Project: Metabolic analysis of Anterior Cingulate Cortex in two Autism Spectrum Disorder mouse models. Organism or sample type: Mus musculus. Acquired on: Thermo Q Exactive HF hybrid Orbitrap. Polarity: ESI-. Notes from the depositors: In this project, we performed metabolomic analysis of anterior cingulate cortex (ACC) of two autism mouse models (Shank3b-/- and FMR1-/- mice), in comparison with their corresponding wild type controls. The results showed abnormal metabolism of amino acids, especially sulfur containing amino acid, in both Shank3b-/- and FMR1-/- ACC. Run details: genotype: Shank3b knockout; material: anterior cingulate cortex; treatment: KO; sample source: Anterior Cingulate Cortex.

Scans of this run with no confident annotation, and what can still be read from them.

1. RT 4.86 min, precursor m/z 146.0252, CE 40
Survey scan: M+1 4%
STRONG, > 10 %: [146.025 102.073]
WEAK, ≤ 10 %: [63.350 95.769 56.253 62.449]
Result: Ion formula probably C8H4NO2-. This scan alone may not settle the call.

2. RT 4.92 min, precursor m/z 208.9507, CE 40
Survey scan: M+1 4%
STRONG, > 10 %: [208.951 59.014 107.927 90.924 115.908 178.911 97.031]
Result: Reads as inorganic or metal-containing ion.

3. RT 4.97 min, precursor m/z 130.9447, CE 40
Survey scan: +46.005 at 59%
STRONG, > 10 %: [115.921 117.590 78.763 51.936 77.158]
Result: Reads as inorganic or metal-containing ion. This scan alone may not settle the call.

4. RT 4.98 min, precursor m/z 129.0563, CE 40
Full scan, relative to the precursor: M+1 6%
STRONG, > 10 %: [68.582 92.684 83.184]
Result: The ion is C6H9O3-. This scan alone may not settle the call. Some main peaks are unassigned, so the spectrum may be mixed.

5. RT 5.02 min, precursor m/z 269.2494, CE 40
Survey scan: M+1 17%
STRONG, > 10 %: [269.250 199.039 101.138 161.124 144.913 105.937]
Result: The ion is C17H33O2-.

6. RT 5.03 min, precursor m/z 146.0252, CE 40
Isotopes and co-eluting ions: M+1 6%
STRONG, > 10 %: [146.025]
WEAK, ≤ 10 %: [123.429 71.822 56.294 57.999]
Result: Ion formula probably C8H4NO2-. This scan alone may not settle the call.

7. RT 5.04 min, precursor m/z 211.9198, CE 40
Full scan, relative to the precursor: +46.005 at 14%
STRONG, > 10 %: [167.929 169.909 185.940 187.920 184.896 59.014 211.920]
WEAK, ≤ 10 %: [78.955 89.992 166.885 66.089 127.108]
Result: Reads as inorganic or metal-containing ion.

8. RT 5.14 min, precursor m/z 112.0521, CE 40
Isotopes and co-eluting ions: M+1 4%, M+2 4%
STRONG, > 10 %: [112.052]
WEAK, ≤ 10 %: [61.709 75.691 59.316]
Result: Ion formula probably C4H6N3O-. This scan alone may not settle the call.

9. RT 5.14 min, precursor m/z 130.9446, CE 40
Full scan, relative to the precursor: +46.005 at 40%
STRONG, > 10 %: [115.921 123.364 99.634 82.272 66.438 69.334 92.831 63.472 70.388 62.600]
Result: Reads as inorganic or metal-containing ion. This scan alone may not settle the call.

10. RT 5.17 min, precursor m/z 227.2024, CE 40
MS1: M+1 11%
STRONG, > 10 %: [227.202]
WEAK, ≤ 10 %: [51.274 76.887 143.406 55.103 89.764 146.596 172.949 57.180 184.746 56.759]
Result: Ion formula probably C14H27O2-. This scan alone may not settle the call.

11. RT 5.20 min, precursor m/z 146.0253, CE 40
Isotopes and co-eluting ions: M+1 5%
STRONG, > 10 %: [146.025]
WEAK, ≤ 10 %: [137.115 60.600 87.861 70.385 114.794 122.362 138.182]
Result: Ion formula probably C8H4NO2-. This scan alone may not settle the call.

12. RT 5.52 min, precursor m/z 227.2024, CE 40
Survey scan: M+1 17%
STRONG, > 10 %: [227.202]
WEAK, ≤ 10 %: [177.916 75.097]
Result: The ion is C14H27O2-. This scan alone may not settle the call.

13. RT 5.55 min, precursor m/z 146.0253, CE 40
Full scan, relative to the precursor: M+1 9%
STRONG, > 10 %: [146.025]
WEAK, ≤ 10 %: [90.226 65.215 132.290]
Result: The ion is C8H4NO2-. This scan alone may not settle the call.

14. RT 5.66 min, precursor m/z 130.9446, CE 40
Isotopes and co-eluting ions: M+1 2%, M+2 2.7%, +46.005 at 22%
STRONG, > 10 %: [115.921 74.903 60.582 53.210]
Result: Reads as inorganic or metal-containing ion. This scan alone may not settle the call.

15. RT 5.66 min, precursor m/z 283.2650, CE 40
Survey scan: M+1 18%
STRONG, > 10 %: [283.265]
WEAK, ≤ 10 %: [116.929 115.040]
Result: Ion formula probably C18H35O2-. This scan alone may not settle the call.

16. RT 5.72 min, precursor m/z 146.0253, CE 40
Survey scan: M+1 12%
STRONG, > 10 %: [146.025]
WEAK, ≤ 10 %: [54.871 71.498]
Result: Ion formula probably C8H4NO2-. This scan alone may not settle the call.
